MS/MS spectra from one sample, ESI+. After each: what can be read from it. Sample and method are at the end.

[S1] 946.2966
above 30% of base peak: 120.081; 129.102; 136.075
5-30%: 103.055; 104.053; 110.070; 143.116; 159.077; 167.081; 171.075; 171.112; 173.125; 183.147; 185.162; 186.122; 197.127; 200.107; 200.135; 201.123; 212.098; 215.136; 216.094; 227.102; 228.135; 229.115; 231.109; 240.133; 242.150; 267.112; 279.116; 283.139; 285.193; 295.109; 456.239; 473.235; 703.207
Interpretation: Unassigned. Elutes at 6.5 min.

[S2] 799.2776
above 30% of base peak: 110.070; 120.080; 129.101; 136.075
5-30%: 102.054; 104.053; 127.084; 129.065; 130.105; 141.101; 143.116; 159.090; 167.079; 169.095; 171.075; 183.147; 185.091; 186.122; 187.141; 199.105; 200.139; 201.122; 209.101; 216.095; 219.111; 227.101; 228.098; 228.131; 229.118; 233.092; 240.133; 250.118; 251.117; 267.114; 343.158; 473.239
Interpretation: Low-mass fragments fit 102.054 C4H8NO2+. Elutes at 6.5 min.

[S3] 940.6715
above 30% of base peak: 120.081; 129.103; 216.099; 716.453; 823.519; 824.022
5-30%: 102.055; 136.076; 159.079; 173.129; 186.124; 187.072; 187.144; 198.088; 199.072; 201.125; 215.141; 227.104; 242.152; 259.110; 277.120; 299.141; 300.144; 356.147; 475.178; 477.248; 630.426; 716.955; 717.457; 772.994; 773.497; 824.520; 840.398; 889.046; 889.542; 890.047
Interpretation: Low-mass fragments fit 102.055 C4H8NO2+. Elutes at 6.6 min.

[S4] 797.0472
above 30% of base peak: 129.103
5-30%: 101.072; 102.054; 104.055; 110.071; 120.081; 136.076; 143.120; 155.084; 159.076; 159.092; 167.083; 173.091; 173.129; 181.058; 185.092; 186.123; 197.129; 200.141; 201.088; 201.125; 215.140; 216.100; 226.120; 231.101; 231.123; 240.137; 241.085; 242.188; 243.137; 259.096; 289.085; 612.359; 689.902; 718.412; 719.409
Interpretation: Low-mass fragments fit 102.054 C4H8NO2+. Elutes at 6.6 min.

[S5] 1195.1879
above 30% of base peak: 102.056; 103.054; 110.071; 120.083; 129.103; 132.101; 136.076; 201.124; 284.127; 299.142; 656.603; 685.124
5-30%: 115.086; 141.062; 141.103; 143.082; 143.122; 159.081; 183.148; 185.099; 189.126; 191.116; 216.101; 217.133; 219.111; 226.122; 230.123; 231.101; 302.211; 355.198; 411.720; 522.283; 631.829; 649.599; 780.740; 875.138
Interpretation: Low-mass fragments fit 141.103 C7H13N2O+, 115.086 C5H11N2O+, 103.054 C8H7+, 102.056 C4H8NO2+. Elutes at 6.6 min.

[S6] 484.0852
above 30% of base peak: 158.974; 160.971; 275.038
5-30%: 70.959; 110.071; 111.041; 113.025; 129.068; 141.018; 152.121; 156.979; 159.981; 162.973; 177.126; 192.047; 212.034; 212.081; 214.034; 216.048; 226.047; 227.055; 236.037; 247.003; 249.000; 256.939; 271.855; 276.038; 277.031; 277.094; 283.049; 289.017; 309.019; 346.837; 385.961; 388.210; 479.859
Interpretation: Mass differences fit C12H20O10 to 159.981. Formula candidates: C23H18NO11+, score 0.26. Elutes at 6.5 min.

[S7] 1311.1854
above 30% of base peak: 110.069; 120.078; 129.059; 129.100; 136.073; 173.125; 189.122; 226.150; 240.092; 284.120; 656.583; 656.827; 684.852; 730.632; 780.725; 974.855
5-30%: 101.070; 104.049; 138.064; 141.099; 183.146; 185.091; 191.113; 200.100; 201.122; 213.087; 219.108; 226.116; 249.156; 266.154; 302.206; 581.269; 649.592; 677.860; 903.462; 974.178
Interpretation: Low-mass fragments fit 104.049 C7H6N+, 101.070 C4H9N2O+. Elutes at 6.6 min.

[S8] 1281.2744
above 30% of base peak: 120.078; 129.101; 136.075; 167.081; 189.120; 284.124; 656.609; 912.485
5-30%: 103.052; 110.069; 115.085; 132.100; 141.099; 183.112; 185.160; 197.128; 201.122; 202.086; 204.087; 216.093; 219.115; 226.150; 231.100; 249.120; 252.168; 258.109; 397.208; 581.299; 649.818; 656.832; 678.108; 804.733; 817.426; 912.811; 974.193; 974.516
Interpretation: Low-mass fragments fit 115.085 C5H11N2O+. Elutes at 6.8 min.

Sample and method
Source: Homo sapiens
Instrument: maXis
Preparation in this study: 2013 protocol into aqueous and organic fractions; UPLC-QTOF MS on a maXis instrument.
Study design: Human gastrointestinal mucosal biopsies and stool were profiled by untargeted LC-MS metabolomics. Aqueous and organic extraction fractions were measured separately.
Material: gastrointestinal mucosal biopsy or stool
Method: aqueous extract, maXis
Dataset: Human dataset
Repository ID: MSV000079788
